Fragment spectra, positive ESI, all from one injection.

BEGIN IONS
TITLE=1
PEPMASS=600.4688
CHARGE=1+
87.0440 68 C4H7O2+
89.0596 999 C4H9O2+
133.0859 664
177.1122 141
299.2586 43 C18H35O3+
300.2617 75
327.2009 34
371.2276 51 C16H35O9+
415.2540 315 C18H39O10+ (C12H27N lost)
END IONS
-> [M+NH4]+ of C30H62O10; probably Polidocanol, CCCCCCCCCCCCOCCOCCOCCOCCOCCOCCOCCOCCOCCO or a near isomer. (p = 0.86). Retention 10.5 min.
Candidates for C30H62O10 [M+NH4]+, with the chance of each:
0.86 Polidocanol, CCCCCCCCCCCCOCCOCCOCCOCCOCCOCCOCCOCCOCCO
0.14 not listed

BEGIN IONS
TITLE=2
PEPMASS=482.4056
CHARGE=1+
89.0594 999
133.0857 549
177.1121 140
195.1226 56 C8H19O5+
239.1493 52 C10H23O6+
283.1757 643 C12H27O7+ (C13H29N lost)
END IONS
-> Likely formula C25H52O7 ([M+NH4]+, ion C25H56NO7+). (p = 0.89). Retention 10.4 min.
Candidates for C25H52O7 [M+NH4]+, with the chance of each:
0.27 CCCCCCCCCCCCCOCCOCCOCCOCCOCCOCCO
0.08 CCCCCCCCCCCC(C)OCCOCCOCCOCCOCCOCCO (in silico)
0.65 not listed

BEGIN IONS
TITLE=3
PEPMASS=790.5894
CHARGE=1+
87.0440 126 C4H7O2+
89.0596 999 C4H9O2+
130.0859 32
133.0860 810
177.1124 221
221.1393 66 C10H21O5+
309.1931 48
549.4833 52
563.5062 78 C36H67O4+
591.3611 290 C26H55O14+ (C13H29N lost)
591.4460 31
790.5964 66 C39H84NO14+ precursor
END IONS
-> Likely formula C39H80O14 ([M+NH4]+, ion C39H84NO14+). Likely class: Organooxygen compounds. (p = 0.76). Retention 10.5 min.
Candidates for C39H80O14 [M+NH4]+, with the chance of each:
0.30 CCCCCCCCCCCCCOCCOCCOCCOCCOCCOCCOCCOCCOCCOCCOCCOCCOCCO
0.04 CCCCCCCCCCCC(C)OCCOCCOCCOCCOCCOCCOCCOCCOCCOCCOCCOCCOCCO (in silico)
0.04 CC(C)CCCCCCCCCCOCCOCCOCCOCCOCCOCCOCCOCCOCCOCCOCCOCCOCCO
0.62 not listed

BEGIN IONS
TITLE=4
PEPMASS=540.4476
87.0437 34
89.0594 999
133.0856 630
177.1119 127
197.1898 38
239.1490 46 C10H23O6+
283.1758 43 C12H27O7+
327.2015 511 C14H31O8+
END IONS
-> [M+NH4]+ of C28H58O8; a weak lead is CCCCCCCCCCCCCCOCCOCCOCCOCCOCCOCCOCCO or something close to it. Likely class: Organooxygen compounds. (p = 0.61). Retention 10.5 min.
Candidates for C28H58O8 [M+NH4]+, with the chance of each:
0.61 CCCCCCCCCCCCCCOCCOCCOCCOCCOCCOCCOCCO
0.39 not listed

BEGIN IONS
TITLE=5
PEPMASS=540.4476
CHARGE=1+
89.0597 999
133.0859 684
177.1123 110
197.1904 36
239.1491 44 C10H23O6+
283.1757 47 C12H27O7+
327.2016 543 C14H31O8+
END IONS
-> [M+NH4]+ of C28H58O8; a weak lead is CCCCCCCCCCCCCCOCCOCCOCCOCCOCCOCCOCCO or something close to it. Likely class: Organooxygen compounds. (p = 0.61). Retention 10.4 min.
Candidates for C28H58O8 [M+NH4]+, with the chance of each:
0.61 CCCCCCCCCCCCCCOCCOCCOCCOCCOCCOCCOCCO
0.39 not listed

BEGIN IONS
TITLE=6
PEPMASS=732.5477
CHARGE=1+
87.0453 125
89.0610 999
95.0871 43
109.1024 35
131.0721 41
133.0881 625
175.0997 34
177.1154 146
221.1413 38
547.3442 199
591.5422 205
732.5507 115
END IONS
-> Tentative composition C36H78NO13+. This scan alone may not settle the call. Retention 10.5 min.

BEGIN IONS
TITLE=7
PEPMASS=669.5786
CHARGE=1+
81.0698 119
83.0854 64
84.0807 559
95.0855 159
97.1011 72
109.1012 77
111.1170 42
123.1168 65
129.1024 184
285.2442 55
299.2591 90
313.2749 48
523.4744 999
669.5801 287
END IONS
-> Ranked ion formulas (unconfirmed): C39H77N2O6+ (score 0.81, explains 98%). If C39H77N2O6+: fragment formulas: 313.2749 C19H37O3+, 299.2591 C18H35O3+, 129.1024 C6H13N2O+, 123.1168 C9H15+, 111.1170 C8H15+, 109.1012 C8H13+, 97.1011 C7H13+, 95.0855 C7H11+, 84.0807 C5H10N+, 83.0854 C6H11+, 81.0698 C6H9+. Retention 10.4 min.

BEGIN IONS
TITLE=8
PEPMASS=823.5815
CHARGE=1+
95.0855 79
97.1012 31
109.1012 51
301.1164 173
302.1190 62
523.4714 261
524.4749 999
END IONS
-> Tentative composition C42H84N2O11P+. This scan alone may not settle the call. Retention 10.4 min.

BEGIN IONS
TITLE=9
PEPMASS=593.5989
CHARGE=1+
309.3268 333 C20H41N2+
310.3109 999 C20H40NO+
327.3374 286 C20H43N2O+
593.5997 58 C38H77N2O2+ precursor
END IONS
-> [M+H]+ of C38H76N2O2; probably CCCCCCCCCCCCCCCCCC(=O)NCCNC(=O)CCCCCCCCCCCCCCCCC or a near isomer. Likely class: Fatty Acyls. (p = 0.75). Retention 10.4 min.
Candidates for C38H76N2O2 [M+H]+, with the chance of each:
0.75 CCCCCCCCCCCCCCCCCC(=O)NCCNC(=O)CCCCCCCCCCCCCCCCC
0.25 not listed

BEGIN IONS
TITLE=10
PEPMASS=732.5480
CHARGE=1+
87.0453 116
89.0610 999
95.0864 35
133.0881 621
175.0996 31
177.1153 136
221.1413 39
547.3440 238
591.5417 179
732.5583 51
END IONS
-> Tentative composition C36H78NO13+. This scan alone may not settle the call. Retention 10.4 min.

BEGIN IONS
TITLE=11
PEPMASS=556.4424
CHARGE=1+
87.0436 42 C4H7O2+
89.0593 999 C4H9O2+
133.0854 603
177.1118 127
283.1755 49 C12H27O7+
327.2007 52 C14H31O8+
371.2276 357 C16H35O9+ (C12H27N lost)
END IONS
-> [M+NH4]+ of C28H58O9; probably Octaethylene glycol monododecyl ether, CCCCCCCCCCCCOCCOCCOCCOCCOCCOCCOCCOCCO or a near isomer. Likely class: Organooxygen compounds. (p = 0.74). Retention 10.5 min.
Candidates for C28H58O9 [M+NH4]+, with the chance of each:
0.74 Octaethylene glycol monododecyl ether, CCCCCCCCCCCCOCCOCCOCCOCCOCCOCCOCCOCCO
0.26 not listed

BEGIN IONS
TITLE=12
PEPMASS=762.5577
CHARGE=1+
87.0440 133 C4H7O2+
89.0596 999 C4H9O2+
131.0704 54 C6H11O3+
133.0860 827
175.0974 39
177.1126 217
221.1388 60 C10H21O5+
309.1923 37
591.3620 268
762.5549 67 C37H80NO14+ precursor
END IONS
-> Tentative composition C37H80NO14+. (p = 0.62). Retention 10.4 min.
Candidates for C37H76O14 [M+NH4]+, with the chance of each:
0.49 CCCCCCCCCCCOCCOCCOCCOCCOCCOCCOCCOCCOCCOCCOCCOCCOCCO
0.51 not listed

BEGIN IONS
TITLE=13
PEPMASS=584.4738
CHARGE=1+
87.0437 55 C4H7O2+
89.0593 999 C4H9O2+
133.0856 618
177.1119 126
197.1896 32
221.1387 30
283.1751 37
327.2015 40
371.2279 430 C16H35O9+
END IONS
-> [M+NH4]+ of C30H62O9; a weak lead is CCCCCCCCCCCCCCOCCOCCOCCOCCOCCOCCOCCOCCO or something close to it. (p = 0.60). Retention 10.5 min.
Candidates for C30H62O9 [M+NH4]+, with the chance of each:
0.60 CCCCCCCCCCCCCCOCCOCCOCCOCCOCCOCCOCCOCCO
0.40 not listed

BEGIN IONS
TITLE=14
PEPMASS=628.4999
87.0436 62 C4H7O2+
89.0593 999 C4H9O2+
133.0855 634
177.1119 141
221.1379 38
415.2541 307 C18H39O10+
END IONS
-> [M+NH4]+ of C32H66O10; a weak lead is CCCCCCCCCCCCCCOCCOCCOCCOCCOCCOCCOCCOCCOCCO or something close to it. Likely class: Organooxygen compounds. (p = 0.66). Retention 10.5 min.
Candidates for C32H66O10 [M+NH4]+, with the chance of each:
0.66 CCCCCCCCCCCCCCOCCOCCOCCOCCOCCOCCOCCOCCOCCO
0.34 not listed

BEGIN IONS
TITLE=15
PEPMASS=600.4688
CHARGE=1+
84.0805 42
87.0436 62 C4H7O2+
89.0593 999 C4H9O2+
133.0855 631
177.1119 131
221.1386 38
299.2581 40 C18H35O3+
300.2614 89
371.2285 39
415.2541 290 C18H39O10+ (C12H27N lost)
END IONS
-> [M+NH4]+ of C30H62O10; probably Polidocanol, CCCCCCCCCCCCOCCOCCOCCOCCOCCOCCOCCOCCOCCO or a near isomer. Likely class: Organooxygen compounds. (p = 0.85). Retention 10.4 min.
Candidates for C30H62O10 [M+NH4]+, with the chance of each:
0.85 Polidocanol, CCCCCCCCCCCCOCCOCCOCCOCCOCCOCCOCCOCCOCCO
0.15 not listed

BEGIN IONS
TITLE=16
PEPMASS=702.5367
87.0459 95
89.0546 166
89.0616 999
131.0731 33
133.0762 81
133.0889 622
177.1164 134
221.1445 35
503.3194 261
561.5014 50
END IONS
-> Tentative composition C35H76NO12+. Much of the strong signal is not assigned to this ion. Retention 10.4 min.

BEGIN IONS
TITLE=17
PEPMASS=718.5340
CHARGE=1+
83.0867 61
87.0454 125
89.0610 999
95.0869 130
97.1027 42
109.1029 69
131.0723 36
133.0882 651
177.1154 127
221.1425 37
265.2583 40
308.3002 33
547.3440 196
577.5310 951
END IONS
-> Tentative composition C35H76NO13+. Retention 10.4 min.

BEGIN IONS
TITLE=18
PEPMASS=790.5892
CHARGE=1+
87.0440 129 C4H7O2+
89.0596 999 C4H9O2+
131.0703 56 C6H11O3+
133.0860 963
175.0972 56 C8H15O4+
177.1123 191
221.1382 40 C10H21O5+
252.1399 32
270.1476 31
547.3328 44 C24H51O13+
549.4885 65
563.5027 66 C36H67O4+
591.3611 329 C26H55O14+ (C13H29N lost)
790.5917 114 C39H84NO14+ precursor
END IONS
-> Likely formula C39H80O14 ([M+NH4]+, ion C39H84NO14+). (p = 0.76). Retention 10.4 min.
Candidates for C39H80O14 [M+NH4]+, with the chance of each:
0.30 CCCCCCCCCCCCCOCCOCCOCCOCCOCCOCCOCCOCCOCCOCCOCCOCCOCCO
0.04 CCCCCCCCCCCC(C)OCCOCCOCCOCCOCCOCCOCCOCCOCCOCCOCCOCCOCCO (in silico)
0.04 CC(C)CCCCCCCCCCOCCOCCOCCOCCOCCOCCOCCOCCOCCOCCOCCOCCOCCO
0.62 not listed

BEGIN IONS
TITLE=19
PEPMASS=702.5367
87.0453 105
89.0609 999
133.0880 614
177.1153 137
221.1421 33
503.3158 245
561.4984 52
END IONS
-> Tentative composition C35H76NO12+. Retention 10.5 min.

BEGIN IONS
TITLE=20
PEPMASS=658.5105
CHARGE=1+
87.0437 97 C4H7O2+
89.0593 999 C4H9O2+
133.0855 655
177.1119 137
221.1379 40
459.2800 291 C20H43O11+ (C13H29N lost)
END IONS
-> Likely formula C33H68O11 ([M+NH4]+, ion C33H72NO11+). Likely class: Organooxygen compounds. (p = 0.78). Retention 10.4 min.
Candidates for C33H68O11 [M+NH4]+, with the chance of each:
0.23 C13-Alcohol-10-ethoxylate, CCCCCCCCCCCCCOCCOCCOCCOCCOCCOCCOCCOCCOCCOCCO
0.20 CCCCCCCCCCCC(C)OCCOCCOCCOCCOCCOCCOCCOCCOCCOCCO
0.05 CC(C)CCCCCCCCCCOCCOCCOCCOCCOCCOCCOCCOCCOCCOCCO
0.52 not listed

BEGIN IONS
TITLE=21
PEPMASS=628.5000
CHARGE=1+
87.0437 68 C4H7O2+
89.0593 999 C4H9O2+
133.0855 578
177.1118 123
221.1382 31
371.2285 33
415.2541 332 C18H39O10+
END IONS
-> [M+NH4]+ of C32H66O10; a weak lead is CCCCCCCCCCCCCCOCCOCCOCCOCCOCCOCCOCCOCCOCCO or something close to it. Likely class: Organooxygen compounds. (p = 0.66). Retention 10.4 min.
Candidates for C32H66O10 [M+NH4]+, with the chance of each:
0.66 CCCCCCCCCCCCCCOCCOCCOCCOCCOCCOCCOCCOCCOCCO
0.34 not listed

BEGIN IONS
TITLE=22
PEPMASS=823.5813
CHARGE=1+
95.0853 70 C7H11+
109.1009 45 C8H13+
123.1166 36
301.1160 179 C9H22N2O7P+
523.4707 999 C33H63O4+
823.5770 108 C42H84N2O11P+ precursor
END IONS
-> [M+H]+ of C42H83N2O11P; a weak lead is CCCCCCCCCCCCCCC(=O)OCC(COP(=O)(O)OCC(O)COC(=O)C(N)CCCCN)OC(=O)CCCCCCCCCCCCCC or something close to it. (p = 0.52). Retention 10.5 min.
Candidates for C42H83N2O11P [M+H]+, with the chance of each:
0.32 CCCCCCCCCCCCCCC(=O)OCC(COP(=O)(O)OCC(O)COC(=O)C(N)CCCCN)OC(=O)CCCCCCCCCCCCCC
0.06 CC(C)CCCCCCCCCCCC(=O)OCC(COP(=O)(O)OCC(O)COC(=O)C(N)CCCCN)OC(=O)CCCCCCCCCCCC(C)C (in silico)
0.62 not listed

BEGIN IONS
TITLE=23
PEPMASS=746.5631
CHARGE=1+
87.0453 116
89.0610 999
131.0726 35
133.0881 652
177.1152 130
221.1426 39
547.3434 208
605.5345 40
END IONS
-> Tentative composition C37H80NO13+. Retention 10.5 min.

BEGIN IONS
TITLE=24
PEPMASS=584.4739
87.0437 51 C4H7O2+
89.0594 999 C4H9O2+
133.0856 602
177.1120 152
221.1386 30
283.1756 40 C12H27O7+
327.2016 37
371.2280 418 C16H35O9+
END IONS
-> [M+NH4]+ of C30H62O9; a weak lead is CCCCCCCCCCCCCCOCCOCCOCCOCCOCCOCCOCCOCCO or something close to it. Likely class: Organooxygen compounds. (p = 0.60). Retention 10.5 min.
Candidates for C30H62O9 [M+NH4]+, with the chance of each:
0.60 CCCCCCCCCCCCCCOCCOCCOCCOCCOCCOCCOCCOCCO
0.40 not listed

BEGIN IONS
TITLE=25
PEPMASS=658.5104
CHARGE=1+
87.0437 80 C4H7O2+
89.0593 999 C4H9O2+
133.0855 624
177.1119 135
221.1380 41 C10H21O5+
415.2545 32
459.2798 299 C20H43O11+ (C13H29N lost)
END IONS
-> Likely formula C33H68O11 ([M+NH4]+, ion C33H72NO11+). Likely class: Organooxygen compounds. (p = 0.78). Retention 10.5 min.
Candidates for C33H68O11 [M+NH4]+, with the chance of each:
0.23 C13-Alcohol-10-ethoxylate, CCCCCCCCCCCCCOCCOCCOCCOCCOCCOCCOCCOCCOCCOCCO
0.20 CCCCCCCCCCCC(C)OCCOCCOCCOCCOCCOCCOCCOCCOCCOCCO
0.05 CC(C)CCCCCCCCCCOCCOCCOCCOCCOCCOCCOCCOCCOCCOCCO
0.52 not listed

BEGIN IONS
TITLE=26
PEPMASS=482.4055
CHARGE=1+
89.0593 999
133.0856 555
177.1120 128
195.1224 56 C8H19O5+
239.1491 55 C10H23O6+
283.1757 579 C12H27O7+ (C13H29N lost)
END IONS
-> Likely formula C25H52O7 ([M+NH4]+, ion C25H56NO7+). Likely class: Organooxygen compounds. (p = 0.89). Retention 10.5 min.
Candidates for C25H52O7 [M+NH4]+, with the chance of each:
0.27 CCCCCCCCCCCCCOCCOCCOCCOCCOCCOCCO
0.08 CCCCCCCCCCCC(C)OCCOCCOCCOCCOCCOCCO (in silico)
0.65 not listed

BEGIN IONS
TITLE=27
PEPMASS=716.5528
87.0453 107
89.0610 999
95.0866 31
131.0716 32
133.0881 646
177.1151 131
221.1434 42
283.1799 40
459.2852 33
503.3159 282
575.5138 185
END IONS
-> Tentative composition C36H78NO12+. This scan alone may not settle the call. Retention 10.4 min.

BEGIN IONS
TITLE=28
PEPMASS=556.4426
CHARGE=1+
87.0437 51 C4H7O2+
89.0593 999 C4H9O2+
133.0855 624
177.1119 136
221.1380 34
283.1747 38
327.2008 59 C14H31O8+
371.2278 360 C16H35O9+ (C12H27N lost)
END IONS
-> [M+NH4]+ of C28H58O9; probably Octaethylene glycol monododecyl ether, CCCCCCCCCCCCOCCOCCOCCOCCOCCOCCOCCOCCO or a near isomer. Likely class: Organooxygen compounds. (p = 0.71). Retention 10.4 min.
Candidates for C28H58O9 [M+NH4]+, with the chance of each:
0.71 Octaethylene glycol monododecyl ether, CCCCCCCCCCCCOCCOCCOCCOCCOCCOCCOCCOCCO
0.29 not listed

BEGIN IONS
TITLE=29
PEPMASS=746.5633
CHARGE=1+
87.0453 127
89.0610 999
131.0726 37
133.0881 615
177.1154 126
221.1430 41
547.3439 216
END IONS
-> Tentative composition C37H80NO13+. Retention 10.4 min.

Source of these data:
Acquired on: Orbitrap ID-X
Sample metadata: run type: blank; method: Orbitrap ID-X LC-MS/MS
Dataset: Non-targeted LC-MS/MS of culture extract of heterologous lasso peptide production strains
